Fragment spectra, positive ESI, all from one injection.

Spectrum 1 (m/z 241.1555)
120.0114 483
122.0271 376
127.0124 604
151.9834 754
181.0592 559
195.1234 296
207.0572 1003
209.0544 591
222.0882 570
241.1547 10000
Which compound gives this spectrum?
Best ion formula, uncertain: C12H21N2O3+. The call may need more than this one scan. Observed at 0.6 min.

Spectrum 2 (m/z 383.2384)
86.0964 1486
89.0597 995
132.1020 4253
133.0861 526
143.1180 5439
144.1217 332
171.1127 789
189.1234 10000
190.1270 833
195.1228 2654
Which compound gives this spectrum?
Small ions: 171.1127 C8H15N2O2+, 143.1180 C7H15N2O+, 133.0861 C6H13O3+, 132.1020 C6H14NO2+, 89.0597 C4H9O2+, 86.0964 C5H12N+. Tentative formulas, best first: C16H35N2O8+ 0.30. Observed at 0.9 min.

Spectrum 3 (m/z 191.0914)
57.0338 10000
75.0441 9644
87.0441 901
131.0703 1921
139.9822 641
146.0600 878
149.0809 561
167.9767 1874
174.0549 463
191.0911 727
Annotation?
Likely formula C8H14O5 ([M+H]+, ion C8H15O5+). (p = 0.77). Observed at 0.8 min.
Peaks: 57.0338 C3H5O+; 75.0441 C3H7O2+; 87.0441 C4H7O2+; 131.0703 C6H11O3+; 149.0809 C6H13O4+; 191.0911 C8H15O5+ precursor

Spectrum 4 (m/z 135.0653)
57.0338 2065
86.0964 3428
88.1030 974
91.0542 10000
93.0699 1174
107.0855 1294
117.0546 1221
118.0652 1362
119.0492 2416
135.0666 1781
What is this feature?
Mass differences fit H2O to 117.0546. Small ions: 117.0546 C5H9O3+, 57.0338 C3H5O+. Observed at 0.6 min.

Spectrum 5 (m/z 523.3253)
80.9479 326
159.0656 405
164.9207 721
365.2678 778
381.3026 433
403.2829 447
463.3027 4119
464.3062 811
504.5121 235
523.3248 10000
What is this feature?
Tentatively 2,3-diacetyloxypropyl 12-acetyloxyoctadecanoate, CCCCCCC(CCCCCCCCCCC(=O)OCC(COC(C)=O)OC(C)=O)OC(C)=O or a related isomer (C27H48O8, [M+Na]+). (p = 0.51). Observed at 0.8 min.
Structure candidates for C27H48O8 [M+Na]+, most likely first: 2,3-diacetyloxypropyl 12-acetyloxyoctadecanoate, CCCCCCC(CCCCCCCCCCC(=O)OCC(COC(C)=O)OC(C)=O)OC(C)=O (20%); 1,3-diacetyloxypropan-2-yl 12-acetyloxyoctadecanoate, CCCCCCC(CCCCCCCCCCC(=O)OC(COC(C)=O)COC(C)=O)OC(C)=O (7%); CCCCCCCC(CCCCCCCCCC(=O)OCC(COC(C)=O)OC(C)=O)OC(C)=O (6%); 2,3-diacetyloxypropyl 3-acetyloxyoctadecanoate, CCCCCCCCCCCCCCCC(CC(=O)OCC(COC(C)=O)OC(C)=O)OC(C)=O (3%); none of these (64%)
Peaks: 159.0656 C7H11O4+; 463.3027 C25H44NaO6+; 523.3248 C27H48NaO8+ precursor

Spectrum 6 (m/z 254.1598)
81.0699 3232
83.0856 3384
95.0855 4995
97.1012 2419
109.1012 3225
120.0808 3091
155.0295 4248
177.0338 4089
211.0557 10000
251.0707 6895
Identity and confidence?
Best ion formula, uncertain: C10H24NO6+. The call may need more than this one scan. (p = 0.62). Observed at 0.6 min.
Peaks: 81.0699 C6H9+; 83.0856 C6H11+; 95.0855 C7H11+; 97.1012 C7H13+; 109.1012 C8H13+

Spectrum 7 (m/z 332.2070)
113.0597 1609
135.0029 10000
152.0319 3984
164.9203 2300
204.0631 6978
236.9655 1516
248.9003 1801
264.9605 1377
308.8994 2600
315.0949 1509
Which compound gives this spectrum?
Small ions: 113.0597 C6H9O2+. Observed at 0.8 min.

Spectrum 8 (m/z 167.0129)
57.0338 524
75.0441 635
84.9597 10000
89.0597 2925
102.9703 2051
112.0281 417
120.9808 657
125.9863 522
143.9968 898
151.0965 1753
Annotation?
Likely inorganic or metal-containing ion. (p = 0.80). Observed at 0.6 min.

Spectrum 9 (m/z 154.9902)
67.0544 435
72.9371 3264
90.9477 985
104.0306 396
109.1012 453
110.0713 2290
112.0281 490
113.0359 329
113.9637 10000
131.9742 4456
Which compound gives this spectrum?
Likely inorganic or metal-containing ion. (p = 0.80). Observed at 0.6 min.

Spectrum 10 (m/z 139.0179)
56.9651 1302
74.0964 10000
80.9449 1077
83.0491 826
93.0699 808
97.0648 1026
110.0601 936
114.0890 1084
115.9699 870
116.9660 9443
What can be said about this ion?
Unknown. Observed at 0.6 min.

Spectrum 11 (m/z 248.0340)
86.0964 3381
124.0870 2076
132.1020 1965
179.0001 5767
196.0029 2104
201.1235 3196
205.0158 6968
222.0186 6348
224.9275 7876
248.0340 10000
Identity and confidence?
Small ions: 124.0870 C6H10N3+. Observed at 0.9 min.

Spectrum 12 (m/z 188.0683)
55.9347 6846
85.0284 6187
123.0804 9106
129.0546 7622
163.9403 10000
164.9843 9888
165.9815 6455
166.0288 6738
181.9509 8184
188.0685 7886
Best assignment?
Best ion formula, uncertain: C9H11NNaO2+. This ion alone may not settle the call. Some main peaks are unassigned, so the spectrum may be mixed. Observed at 0.7 min.

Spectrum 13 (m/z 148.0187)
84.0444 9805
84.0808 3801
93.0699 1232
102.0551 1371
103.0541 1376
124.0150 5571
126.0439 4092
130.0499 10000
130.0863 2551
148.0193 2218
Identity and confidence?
No annotation. Observed at 0.8 min.

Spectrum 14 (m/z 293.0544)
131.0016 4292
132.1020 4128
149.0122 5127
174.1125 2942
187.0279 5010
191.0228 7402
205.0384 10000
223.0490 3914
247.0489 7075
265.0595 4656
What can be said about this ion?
Mass differences fit CO to 265.0595, CH2O2 to 247.0489, C6H10O5 to 131.0016. Observed at 0.6 min.

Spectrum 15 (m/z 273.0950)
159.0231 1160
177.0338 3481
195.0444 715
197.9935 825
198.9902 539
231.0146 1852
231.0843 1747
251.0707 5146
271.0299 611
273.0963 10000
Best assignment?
Probably not a sample metabolite as such: calcium adduct ion, CaC10H21N2O2S+. (p = 0.55). Observed at 0.6 min.

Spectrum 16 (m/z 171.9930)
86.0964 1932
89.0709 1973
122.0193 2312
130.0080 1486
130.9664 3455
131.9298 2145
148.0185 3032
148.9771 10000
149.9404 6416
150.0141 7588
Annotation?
Likely inorganic or metal-containing ion. (p = 0.80). Observed at 0.8 min.

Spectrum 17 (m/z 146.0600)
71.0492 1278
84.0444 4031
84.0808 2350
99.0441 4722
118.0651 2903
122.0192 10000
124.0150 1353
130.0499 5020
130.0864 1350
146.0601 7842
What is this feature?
Best ion formula, uncertain: C9H8NO+. Possibly formed in the source. Some main peaks are unassigned, so the spectrum may be mixed. Observed at 0.7 min.

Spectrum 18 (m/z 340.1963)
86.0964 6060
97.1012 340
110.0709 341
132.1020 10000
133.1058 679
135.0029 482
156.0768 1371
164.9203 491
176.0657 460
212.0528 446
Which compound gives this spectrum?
Small ions: 156.0768 C6H10N3O2+, 132.1020 C6H14NO2+, 86.0964 C5H12N+. Tentative formulas, best first: C14H30NO8+ 0.35. Observed at 0.6 min.

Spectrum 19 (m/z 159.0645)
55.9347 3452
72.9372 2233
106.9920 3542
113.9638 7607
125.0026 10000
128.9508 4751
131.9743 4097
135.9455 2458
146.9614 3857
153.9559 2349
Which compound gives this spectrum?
Best ion formula, uncertain: C7H11O4+. Possibly formed in the source. Some main peaks are unassigned, so the spectrum may be mixed. Observed at 0.7 min.

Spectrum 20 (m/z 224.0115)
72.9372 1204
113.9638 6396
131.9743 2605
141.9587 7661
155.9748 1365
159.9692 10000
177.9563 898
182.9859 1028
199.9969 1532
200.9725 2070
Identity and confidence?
Likely inorganic or metal-containing ion. (p = 0.80). Observed at 0.8 min.

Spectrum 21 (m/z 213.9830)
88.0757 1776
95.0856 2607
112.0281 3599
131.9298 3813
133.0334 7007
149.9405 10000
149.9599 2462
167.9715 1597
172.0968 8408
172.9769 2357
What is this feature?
Unknown. Observed at 0.6 min.

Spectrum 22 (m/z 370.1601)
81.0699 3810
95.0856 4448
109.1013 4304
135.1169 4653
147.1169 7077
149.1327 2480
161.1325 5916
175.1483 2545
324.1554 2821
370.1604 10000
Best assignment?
Mass differences fit CH2O2 to 324.1554. Tentative formulas, best first: C16H24N3O7+ 0.51. Top candidate: [M+H]+ of C16H23N3O7. Assuming C16H24N3O7+: fragment formulas: 324.1554 C15H22N3O5+, 175.1483 C13H19+, 161.1325 C12H17+, 149.1327 C11H17+, 147.1169 C11H15+, 135.1169 C10H15+, 109.1013 C8H13+, 95.0856 C7H11+, 81.0699 C6H9+. Observed at 0.6 min.

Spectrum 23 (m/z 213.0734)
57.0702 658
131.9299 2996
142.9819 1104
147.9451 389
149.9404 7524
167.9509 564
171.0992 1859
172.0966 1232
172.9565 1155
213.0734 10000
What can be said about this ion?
Best ion formula, uncertain: C8H14NaO5+. This ion alone may not settle the call. Some main peaks are unassigned, so the spectrum may be mixed. Observed at 0.8 min.

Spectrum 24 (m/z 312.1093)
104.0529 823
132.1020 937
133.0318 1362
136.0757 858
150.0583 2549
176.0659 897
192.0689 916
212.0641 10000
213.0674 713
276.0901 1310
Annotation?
Small ions: 136.0757 C8H10NO+, 132.1020 C6H14NO2+. Observed at 0.6 min.

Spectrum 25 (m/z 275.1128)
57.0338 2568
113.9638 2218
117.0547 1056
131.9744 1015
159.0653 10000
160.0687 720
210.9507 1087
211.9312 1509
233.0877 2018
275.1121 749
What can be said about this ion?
Small ions: 159.0653 C7H11O4+, 117.0547 C5H9O3+, 57.0338 C3H5O+. Tentative formulas, best first: C12H19O7+ 0.18. Observed at 0.8 min.

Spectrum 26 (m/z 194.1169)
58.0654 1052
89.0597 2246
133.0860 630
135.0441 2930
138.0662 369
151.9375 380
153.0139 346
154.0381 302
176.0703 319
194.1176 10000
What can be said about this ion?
Best ion formula, uncertain: C11H16NO2+. (p = 0.56). Observed at 0.5 min.
Peaks: 58.0654 C3H8N+; 135.0441 C8H7O2+; 194.1176 C11H16NO2+ precursor

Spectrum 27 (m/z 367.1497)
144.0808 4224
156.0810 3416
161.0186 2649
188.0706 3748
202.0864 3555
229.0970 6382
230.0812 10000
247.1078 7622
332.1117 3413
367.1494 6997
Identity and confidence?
[M+H]+ of C17H22N2O7; probably 1-beta-D-Glucopyranosyl-L-tryptophan, NC(Cc1cn(C2OC(CO)C(O)C(O)C2O)c2ccccc12)C(=O)O or a near isomer. (p = 0.75). Observed at 0.7 min.
Structure candidates for C17H22N2O7 [M+H]+, most likely first: Tryptophan 2-C-mannoside, NC(Cc1c(C2OC(CO)C(O)C(O)C2O)[nH]c2ccccc12)C(=O)O (30%); O=C(O)C1Cc2c([nH]c3ccccc23)C(C(O)C(O)C(O)C(O)CO)N1 (12%); 1-beta-D-Glucopyranosyl-L-tryptophan, NC(Cc1cn(C2OC(CO)C(O)C(O)C2O)c2ccccc12)C(=O)O (10%); none of these (48%)
Peaks: 144.0808 C10H10N+; 156.0810 C11H10N+; 161.0186 C4H5N2O5+; 188.0706 C11H10NO2+; 202.0864 C12H12NO2+; 229.0970 C13H13N2O2+; 230.0812 C13H12NO3+; 247.1078 C13H15N2O3+; 332.1117 C17H18NO6+; 367.1494 C17H23N2O7+ precursor

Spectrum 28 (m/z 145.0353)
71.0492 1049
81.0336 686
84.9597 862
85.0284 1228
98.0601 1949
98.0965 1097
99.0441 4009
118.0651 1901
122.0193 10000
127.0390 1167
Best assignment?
Small ions: 99.0441 C5H7O2+, 85.0284 C4H5O2+, 81.0336 C5H5O+, 71.0492 C4H7O+. Observed at 0.7 min.

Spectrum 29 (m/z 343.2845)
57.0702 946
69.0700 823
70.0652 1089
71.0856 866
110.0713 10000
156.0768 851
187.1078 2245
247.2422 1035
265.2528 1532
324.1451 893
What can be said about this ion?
Small ions: 110.0713 C5H8N3+, 71.0856 C5H11+, 70.0652 C4H8N+, 69.0700 C5H9+, 57.0702 C4H9+. Observed at 0.8 min.

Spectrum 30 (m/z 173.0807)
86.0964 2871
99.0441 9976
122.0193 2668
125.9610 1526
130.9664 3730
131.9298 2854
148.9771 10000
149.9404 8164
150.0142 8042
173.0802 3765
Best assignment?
Small ions: 99.0441 C5H7O2+. Observed at 0.8 min.

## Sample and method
Sample origin: Baboon
Acquired on: Q Exactive
Preparation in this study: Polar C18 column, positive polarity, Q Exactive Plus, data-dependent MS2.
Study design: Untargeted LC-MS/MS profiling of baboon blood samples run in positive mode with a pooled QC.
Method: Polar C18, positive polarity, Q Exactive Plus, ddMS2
Material: blood
Dataset: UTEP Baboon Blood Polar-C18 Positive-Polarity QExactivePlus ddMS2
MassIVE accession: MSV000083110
